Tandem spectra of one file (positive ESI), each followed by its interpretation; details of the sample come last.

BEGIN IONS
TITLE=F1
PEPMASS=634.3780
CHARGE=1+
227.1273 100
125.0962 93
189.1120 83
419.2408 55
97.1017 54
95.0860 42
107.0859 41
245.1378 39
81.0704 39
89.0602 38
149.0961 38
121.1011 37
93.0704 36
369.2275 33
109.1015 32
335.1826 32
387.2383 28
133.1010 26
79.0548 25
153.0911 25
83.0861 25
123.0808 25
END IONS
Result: Ion formula probably C31H56NO12+. Elutes at 4.9 min.
Peak formulas, by exact mass: 79.0548: C6H7+; 81.0704: C6H9+; 83.0861: C6H11+; 89.0602: C4H9O2+; 93.0704: C7H9+; 95.0860: C7H11+; 97.1017: C7H13+; 107.0859: C8H11+; 109.1015: C8H13+; 121.1011: C9H13+; 133.1010: C10H13+; 149.0961: C10H13O+; 153.0911: C9H13O2+; 189.1120: C9H17O4+; 227.1273: C12H19O4+; 245.1378: C12H21O5+; 369.2275: C20H33O6+; 387.2383: C20H35O7+

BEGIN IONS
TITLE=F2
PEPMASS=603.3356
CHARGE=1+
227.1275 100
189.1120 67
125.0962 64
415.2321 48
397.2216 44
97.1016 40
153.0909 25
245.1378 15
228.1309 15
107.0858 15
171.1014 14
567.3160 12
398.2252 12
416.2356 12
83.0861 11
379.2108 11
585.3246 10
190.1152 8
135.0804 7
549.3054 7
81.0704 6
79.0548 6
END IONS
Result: Ion formula probably C30H51O12+. Elutes at 4.9 min.
Peak formulas, by exact mass: 79.0548: C6H7+; 81.0704: C6H9+; 83.0861: C6H11+; 97.1016: C7H13+; 107.0858: C8H11+; 135.0804: C9H11O+; 153.0909: C9H13O2+; 171.1014: C9H15O3+; 189.1120: C9H17O4+; 227.1275: C12H19O4+; 245.1378: C12H21O5+; 379.2108: C21H31O6+; 397.2216: C21H33O7+; 415.2321: C21H35O8+; 549.3054: C30H45O9+ (3 H2O lost); 567.3160: C30H47O10+ (2 H2O lost); 585.3246: C30H49O11+ (H2O lost)

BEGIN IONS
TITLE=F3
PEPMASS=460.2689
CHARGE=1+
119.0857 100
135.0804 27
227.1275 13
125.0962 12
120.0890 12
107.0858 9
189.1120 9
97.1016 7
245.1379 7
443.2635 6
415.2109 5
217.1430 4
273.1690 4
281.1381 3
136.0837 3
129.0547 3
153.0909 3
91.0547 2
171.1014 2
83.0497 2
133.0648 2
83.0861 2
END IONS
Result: Ion formula probably C26H38NO6+. This scan alone may not settle the call. Elutes at 4.9 min.
Peak formulas, by exact mass: 97.1016: C7H13+; 107.0858: C8H11+; 119.0857: C9H11+; 135.0804: C9H11O+; 189.1120: C9H17O4+; 217.1430: C11H21O4+; 227.1275: C12H19O4+; 245.1379: C12H21O5+; 415.2109: C24H31O6+ (C2H7N lost)

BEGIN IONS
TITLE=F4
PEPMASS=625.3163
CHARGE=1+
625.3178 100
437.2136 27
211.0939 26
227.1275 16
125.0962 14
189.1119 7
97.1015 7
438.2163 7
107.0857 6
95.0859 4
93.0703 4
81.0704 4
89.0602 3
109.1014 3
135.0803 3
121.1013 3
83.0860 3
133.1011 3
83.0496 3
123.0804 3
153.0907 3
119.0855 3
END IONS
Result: Ion formula probably C30H50NaO12+. Elutes at 4.9 min.
Peak formulas, by exact mass: 81.0704: C6H9+; 83.0496: C5H7O+; 83.0860: C6H11+; 89.0602: C4H9O2+; 93.0703: C7H9+; 95.0859: C7H11+; 97.1015: C7H13+; 107.0857: C8H11+; 109.1014: C8H13+; 119.0855: C9H11+; 121.1013: C9H13+; 133.1011: C10H13+; 135.0803: C9H11O+; 153.0907: C9H13O2+; 189.1119: C9H17O4+; 211.0939: C9H16NaO4+; 227.1275: C12H19O4+; 437.2136: C21H34NaO8+; 625.3178: C30H50NaO12+ precursor

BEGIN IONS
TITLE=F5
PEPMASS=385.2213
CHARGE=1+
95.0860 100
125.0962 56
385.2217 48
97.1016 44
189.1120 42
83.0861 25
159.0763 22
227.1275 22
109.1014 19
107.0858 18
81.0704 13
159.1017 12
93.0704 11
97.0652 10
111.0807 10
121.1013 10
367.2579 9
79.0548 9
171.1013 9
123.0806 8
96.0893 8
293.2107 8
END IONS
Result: Ion formula probably C20H33O7+. This scan alone may not settle the call. Elutes at 4.9 min.
Peak formulas, by exact mass: 79.0548: C6H7+; 81.0704: C6H9+; 83.0861: C6H11+; 93.0704: C7H9+; 95.0860: C7H11+; 97.0652: C6H9O+; 97.1016: C7H13+; 107.0858: C8H11+; 109.1014: C8H13+; 111.0807: C7H11O+; 121.1013: C9H13+; 159.1017: C8H15O3+; 171.1013: C9H15O3+; 189.1120: C9H17O4+; 227.1275: C12H19O4+; 293.2107: C18H29O3+ (C2H4O4 lost); 385.2217: C20H33O7+ precursor

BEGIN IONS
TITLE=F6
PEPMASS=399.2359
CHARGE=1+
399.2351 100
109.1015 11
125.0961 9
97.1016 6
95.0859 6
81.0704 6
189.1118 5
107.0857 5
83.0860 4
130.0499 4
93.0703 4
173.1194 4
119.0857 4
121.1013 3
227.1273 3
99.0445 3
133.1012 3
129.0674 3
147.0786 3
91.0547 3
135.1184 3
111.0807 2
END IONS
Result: By mass alone: 133.1012 C10H13+, 130.0499 C5H8NO3+, 121.1013 C9H13+, 119.0857 C9H11+, 111.0807 C7H11O+, 109.1015 C8H13+, 107.0857 C8H11+, 99.0445 C5H7O2+, 97.1016 C7H13+, 95.0859 C7H11+, 93.0703 C7H9+, 91.0547 C7H7+, 83.0860 C6H11+, 81.0704 C6H9+. Often a marker: 91.0547 (benzyl or tropylium); isomers are possible. Elutes at 4.9 min.

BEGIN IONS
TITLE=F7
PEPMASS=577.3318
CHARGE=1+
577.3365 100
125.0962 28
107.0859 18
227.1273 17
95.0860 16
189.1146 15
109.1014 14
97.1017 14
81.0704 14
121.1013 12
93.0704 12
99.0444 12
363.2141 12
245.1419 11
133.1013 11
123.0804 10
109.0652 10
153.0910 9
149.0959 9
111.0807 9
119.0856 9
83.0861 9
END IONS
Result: Candidate ion formulas, none certain: C27H49N2O11+ (100% of fragment height). By mass alone: 133.1013 C10H13+, 121.1013 C9H13+, 119.0856 C9H11+, 111.0807 C7H11O+, 109.1014 C8H13+, 109.0652 C7H9O+, 107.0859 C8H11+, 99.0444 C5H7O2+, 97.1017 C7H13+, 95.0860 C7H11+, 93.0704 C7H9+, 83.0861 C6H11+, 81.0704 C6H9+. Elutes at 4.9 min.

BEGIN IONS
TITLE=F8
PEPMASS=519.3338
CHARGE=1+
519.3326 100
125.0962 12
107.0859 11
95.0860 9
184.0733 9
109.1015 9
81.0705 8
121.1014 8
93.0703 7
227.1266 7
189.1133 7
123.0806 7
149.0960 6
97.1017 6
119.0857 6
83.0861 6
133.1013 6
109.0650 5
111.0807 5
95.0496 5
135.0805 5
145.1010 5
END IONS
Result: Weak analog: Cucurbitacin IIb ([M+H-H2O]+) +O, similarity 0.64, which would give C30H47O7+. Candidate ion formulas, none certain: C30H47O7+ (95% of fragment height). By mass alone: 145.1010 C11H13+, 133.1013 C10H13+, 121.1014 C9H13+, 119.0857 C9H11+, 111.0807 C7H11O+, 109.1015 C8H13+, 109.0650 C7H9O+, 107.0859 C8H11+, 97.1017 C7H13+, 95.0860 C7H11+, 95.0496 C6H7O+, 93.0703 C7H9+, 83.0861 C6H11+, 81.0705 C6H9+. Elutes at 4.9 min.

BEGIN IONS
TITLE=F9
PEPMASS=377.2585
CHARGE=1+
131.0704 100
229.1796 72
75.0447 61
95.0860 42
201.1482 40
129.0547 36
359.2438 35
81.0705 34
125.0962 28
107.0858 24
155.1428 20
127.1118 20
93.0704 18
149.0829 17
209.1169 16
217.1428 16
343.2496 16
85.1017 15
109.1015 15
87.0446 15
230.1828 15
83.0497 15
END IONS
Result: By mass alone: 129.0547 C6H9O3+, 109.1015 C8H13+, 107.0858 C8H11+, 95.0860 C7H11+, 93.0704 C7H9+, 87.0446 C4H7O2+, 85.1017 C6H13+, 83.0497 C5H7O+, 81.0705 C6H9+, 75.0447 C3H7O2+. Elutes at 4.9 min.

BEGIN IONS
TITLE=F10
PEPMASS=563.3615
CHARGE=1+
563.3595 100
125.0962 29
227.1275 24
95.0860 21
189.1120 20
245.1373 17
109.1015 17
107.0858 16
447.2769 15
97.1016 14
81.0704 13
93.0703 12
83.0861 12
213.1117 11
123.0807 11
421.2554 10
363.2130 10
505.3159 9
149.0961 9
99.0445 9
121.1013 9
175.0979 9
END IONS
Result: Ion C28H52NO10+, likely [M+NH4]+ of C28H48O10; structure open. The selected precursor is its M+1 isotope peak. Elutes at 4.9 min.

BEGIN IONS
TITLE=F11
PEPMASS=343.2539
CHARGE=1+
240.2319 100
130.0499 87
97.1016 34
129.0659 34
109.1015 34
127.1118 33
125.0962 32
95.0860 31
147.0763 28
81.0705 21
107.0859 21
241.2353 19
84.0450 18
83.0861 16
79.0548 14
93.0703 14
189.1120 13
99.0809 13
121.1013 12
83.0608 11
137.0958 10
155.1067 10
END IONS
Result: By mass alone: 130.0499 C5H8NO3+, 129.0659 C5H9N2O2+, 121.1013 C9H13+, 109.1015 C8H13+, 107.0859 C8H11+, 99.0809 C6H11O+, 97.1016 C7H13+, 95.0860 C7H11+, 93.0703 C7H9+, 84.0450 C4H6NO+, 83.0861 C6H11+, 83.0608 C4H7N2+, 81.0705 C6H9+, 79.0548 C6H7+. Often a marker: 84.0450 (glutamate or glutamine fragment); isomers are possible. Elutes at 4.9 min.

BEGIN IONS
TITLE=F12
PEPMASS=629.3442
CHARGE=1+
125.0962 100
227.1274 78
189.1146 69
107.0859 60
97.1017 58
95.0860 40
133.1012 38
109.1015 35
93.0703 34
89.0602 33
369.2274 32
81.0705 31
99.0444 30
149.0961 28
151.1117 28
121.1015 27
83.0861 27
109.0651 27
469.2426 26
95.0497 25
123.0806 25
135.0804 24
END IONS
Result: By mass alone: 133.1012 C10H13+, 121.1015 C9H13+, 109.1015 C8H13+, 109.0651 C7H9O+, 107.0859 C8H11+, 99.0444 C5H7O2+, 97.1017 C7H13+, 95.0860 C7H11+, 95.0497 C6H7O+, 93.0703 C7H9+, 89.0602 C4H9O2+, 83.0861 C6H11+, 81.0705 C6H9+. Often a marker: 89.0602 (polyethylene glycol unit); isomers are possible. Elutes at 4.9 min.

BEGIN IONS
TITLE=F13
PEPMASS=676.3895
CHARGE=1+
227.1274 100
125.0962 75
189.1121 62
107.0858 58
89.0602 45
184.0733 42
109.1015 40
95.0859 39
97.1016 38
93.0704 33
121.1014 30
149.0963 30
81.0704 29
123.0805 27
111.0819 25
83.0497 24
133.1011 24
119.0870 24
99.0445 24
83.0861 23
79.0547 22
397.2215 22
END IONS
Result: Candidate ion formulas, none certain: C33H58NO13+ (92% of fragment height). If right, neutral C33H54O13, [M+NH4]+. If C33H58NO13+: main product ions: 397.2215 C21H33O7+, 227.1274 C12H19O4+, 189.1121 C9H17O4+, 149.0963 C10H13O+, 133.1011 C10H13+, 121.1014 C9H13+, 109.1015 C8H13+, 107.0858 C8H11+, 99.0445 C5H7O2+, 97.1016 C7H13+, 95.0859 C7H11+, 93.0704 C7H9+, 89.0602 C4H9O2+, 83.0861 C6H11+, 83.0497 C5H7O+, 81.0704 C6H9+, 79.0547 C6H7+. Elutes at 4.9 min.

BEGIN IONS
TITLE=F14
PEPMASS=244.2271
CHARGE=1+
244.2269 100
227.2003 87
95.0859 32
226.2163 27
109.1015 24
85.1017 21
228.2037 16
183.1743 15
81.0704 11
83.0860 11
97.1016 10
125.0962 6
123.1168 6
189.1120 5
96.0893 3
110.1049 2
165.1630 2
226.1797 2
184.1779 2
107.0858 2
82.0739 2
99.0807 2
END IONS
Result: [M+H]+ of C14H29NO2; a weak lead is N-lauroylethanolamine, CCCCCCCCCCCC(=O)NCCO or something close to it. Likely class: Organonitrogen compounds. Elutes at 5.0 min.
Possible structures for C14H29NO2 [M+H]+ (probability): N-lauroylethanolamine, CCCCCCCCCCCC(=O)NCCO, p=0.52; N-(3-hydroxypropyl)undecanamide, CCCCCCCCCCC(=O)NCCCO, p=0.11; 2-aminoethyl dodecanoate, CCCCCCCCCCCC(=O)OCCN, p=0.05; not listed, p=0.32
Peak formulas, by exact mass: 81.0704: C6H9+; 83.0860: C6H11+; 85.1017: C6H13+; 95.0859: C7H11+; 97.1016: C7H13+; 109.1015: C8H13+; 123.1168: C9H15+; 183.1743: C12H23O+ (C2H7NO lost); 226.2163: C14H28NO+ (H2O lost); 227.2003: C14H27O2+ (NH3 lost); 244.2269: C14H30NO2+ precursor

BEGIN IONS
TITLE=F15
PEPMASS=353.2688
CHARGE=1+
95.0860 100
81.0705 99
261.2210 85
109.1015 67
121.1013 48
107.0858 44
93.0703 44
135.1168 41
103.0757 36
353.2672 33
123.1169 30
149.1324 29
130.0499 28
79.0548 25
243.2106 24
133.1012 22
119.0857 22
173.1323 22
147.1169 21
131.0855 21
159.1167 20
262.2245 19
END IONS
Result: Tentatively the lipid MG 18:3 (C21H36O4, [M+H]+). Elutes at 5.0 min.
Peak formulas, by exact mass: 79.0548: C6H7+; 81.0705: C6H9+; 93.0703: C7H9+; 95.0860: C7H11+; 103.0757: C5H11O2+; 107.0858: C8H11+; 109.1015: C8H13+; 119.0857: C9H11+; 121.1013: C9H13+; 123.1169: C9H15+; 131.0855: C10H11+; 133.1012: C10H13+; 135.1168: C10H15+; 147.1169: C11H15+; 149.1324: C11H17+; 159.1167: C12H15+; 173.1323: C13H17+; 243.2106: C18H27+; 261.2210: C18H29O+ (C3H8O3 lost); 353.2672: C21H37O4+ precursor

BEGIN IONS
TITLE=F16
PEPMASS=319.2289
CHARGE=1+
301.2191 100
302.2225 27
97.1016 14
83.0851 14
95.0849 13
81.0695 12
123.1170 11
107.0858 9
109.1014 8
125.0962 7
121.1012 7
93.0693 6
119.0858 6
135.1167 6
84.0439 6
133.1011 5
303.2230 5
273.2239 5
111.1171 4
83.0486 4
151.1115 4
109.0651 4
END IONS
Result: Candidate ion formulas, none certain: C17H35O3S+ (85% of fragment height). If right, neutral C17H34O3S, [M+H]+. If C17H35O3S+: assigned ions: 301.2191 C17H33O2S+, 273.2239 C16H33OS+, 135.1167 C10H15+, 133.1011 C10H13+, 123.1170 C9H15+, 121.1012 C9H13+, 119.0858 C9H11+, 111.1171 C8H15+, 109.1014 C8H13+, 107.0858 C8H11+, 97.1016 C7H13+, 95.0849 C7H11+, 93.0693 C7H9+, 83.0851 C6H11+, 81.0695 C6H9+. Losses from the precursor: H2O to 301.2191. Elutes at 5.0 min.

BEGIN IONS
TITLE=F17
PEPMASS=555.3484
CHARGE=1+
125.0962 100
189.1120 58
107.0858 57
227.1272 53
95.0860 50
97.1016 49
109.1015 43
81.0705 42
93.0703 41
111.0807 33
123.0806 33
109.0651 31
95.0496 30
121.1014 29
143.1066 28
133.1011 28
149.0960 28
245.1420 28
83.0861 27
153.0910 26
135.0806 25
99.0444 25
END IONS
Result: Ion formula probably C30H51O9+. Elutes at 5.0 min.
Peak formulas, by exact mass: 81.0705: C6H9+; 83.0861: C6H11+; 93.0703: C7H9+; 95.0496: C6H7O+; 95.0860: C7H11+; 97.1016: C7H13+; 99.0444: C5H7O2+; 107.0858: C8H11+; 109.0651: C7H9O+; 109.1015: C8H13+; 111.0807: C7H11O+; 121.1014: C9H13+; 133.1011: C10H13+; 135.0806: C9H11O+; 143.1066: C8H15O2+; 149.0960: C10H13O+; 153.0910: C9H13O2+; 189.1120: C9H17O4+; 227.1272: C12H19O4+

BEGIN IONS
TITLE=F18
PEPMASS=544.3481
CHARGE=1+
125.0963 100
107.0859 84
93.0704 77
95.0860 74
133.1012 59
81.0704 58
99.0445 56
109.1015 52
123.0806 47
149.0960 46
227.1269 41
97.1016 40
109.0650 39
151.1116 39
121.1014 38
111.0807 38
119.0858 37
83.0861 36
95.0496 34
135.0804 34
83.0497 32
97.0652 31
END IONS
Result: Ion formula probably C28H50NO9+. This scan alone may not settle the call. Elutes at 5.0 min.
Peak formulas, by exact mass: 81.0704: C6H9+; 83.0497: C5H7O+; 83.0861: C6H11+; 93.0704: C7H9+; 95.0496: C6H7O+; 95.0860: C7H11+; 97.0652: C6H9O+; 97.1016: C7H13+; 99.0445: C5H7O2+; 107.0859: C8H11+; 109.0650: C7H9O+; 109.1015: C8H13+; 111.0807: C7H11O+; 119.0858: C9H11+; 121.1014: C9H13+; 133.1012: C10H13+; 135.0804: C9H11O+; 149.0960: C10H13O+; 151.1116: C10H15O+; 227.1269: C12H19O4+

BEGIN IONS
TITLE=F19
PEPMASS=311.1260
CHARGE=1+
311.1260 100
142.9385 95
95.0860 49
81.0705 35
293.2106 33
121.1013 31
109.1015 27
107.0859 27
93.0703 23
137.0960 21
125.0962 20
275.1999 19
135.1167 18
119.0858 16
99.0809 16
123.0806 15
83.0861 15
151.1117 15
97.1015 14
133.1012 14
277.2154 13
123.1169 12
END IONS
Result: By mass alone: 135.1167 C10H15+, 133.1012 C10H13+, 123.1169 C9H15+, 121.1013 C9H13+, 119.0858 C9H11+, 109.1015 C8H13+, 107.0859 C8H11+, 99.0809 C6H11O+, 97.1015 C7H13+, 95.0860 C7H11+, 93.0703 C7H9+, 83.0861 C6H11+, 81.0705 C6H9+. Elutes at 5.0 min.

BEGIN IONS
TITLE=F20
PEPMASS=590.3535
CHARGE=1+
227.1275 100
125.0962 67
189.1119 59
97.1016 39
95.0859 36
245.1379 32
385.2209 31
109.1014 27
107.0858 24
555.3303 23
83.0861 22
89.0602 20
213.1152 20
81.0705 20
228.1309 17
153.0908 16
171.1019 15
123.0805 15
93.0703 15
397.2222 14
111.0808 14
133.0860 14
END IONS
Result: Ion formula probably C29H52NO11+. This scan alone may not settle the call. Elutes at 5.0 min.
Peak formulas, by exact mass: 81.0705: C6H9+; 83.0861: C6H11+; 89.0602: C4H9O2+; 93.0703: C7H9+; 95.0859: C7H11+; 97.1016: C7H13+; 107.0858: C8H11+; 109.1014: C8H13+; 111.0808: C7H11O+; 133.0860: C6H13O3+; 153.0908: C9H13O2+; 171.1019: C9H15O3+; 189.1119: C9H17O4+; 213.1152: C14H15NO+•; 227.1275: C12H19O4+; 245.1379: C12H21O5+; 385.2209: C20H33O7+; 397.2222: C21H33O7+

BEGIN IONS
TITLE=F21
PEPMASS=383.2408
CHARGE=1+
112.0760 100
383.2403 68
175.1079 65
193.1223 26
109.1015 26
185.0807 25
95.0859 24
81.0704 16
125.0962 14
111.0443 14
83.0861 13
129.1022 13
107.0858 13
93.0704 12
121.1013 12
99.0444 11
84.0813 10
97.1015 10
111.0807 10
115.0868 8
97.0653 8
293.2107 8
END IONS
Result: By mass alone: 121.1013 C9H13+, 115.0868 C5H11N2O+, 112.0760 C6H10NO+, 111.0807 C7H11O+, 111.0443 C6H7O2+, 109.1015 C8H13+, 107.0858 C8H11+, 99.0444 C5H7O2+, 97.1015 C7H13+, 97.0653 C6H9O+, 95.0859 C7H11+, 93.0704 C7H9+, 84.0813 C5H10N+, 83.0861 C6H11+, 81.0704 C6H9+. Elutes at 5.0 min.

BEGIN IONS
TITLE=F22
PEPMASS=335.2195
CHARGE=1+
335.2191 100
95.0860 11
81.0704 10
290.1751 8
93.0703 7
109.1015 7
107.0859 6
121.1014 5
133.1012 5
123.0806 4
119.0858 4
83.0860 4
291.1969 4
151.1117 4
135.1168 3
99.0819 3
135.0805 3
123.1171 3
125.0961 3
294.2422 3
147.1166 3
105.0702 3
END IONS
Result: By mass alone: 135.1168 C10H15+, 133.1012 C10H13+, 123.1171 C9H15+, 121.1014 C9H13+, 119.0858 C9H11+, 109.1015 C8H13+, 107.0859 C8H11+, 105.0702 C8H9+, 95.0860 C7H11+, 93.0703 C7H9+, 83.0860 C6H11+, 81.0704 C6H9+. Elutes at 5.0 min.

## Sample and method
Listed for the study as a whole: Homo sapiens, environmental samples
Instrument: Orbitrap (Q-Exactive)
Preparation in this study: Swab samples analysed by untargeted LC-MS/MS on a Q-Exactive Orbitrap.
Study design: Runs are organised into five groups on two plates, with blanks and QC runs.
Material: swab
MassIVE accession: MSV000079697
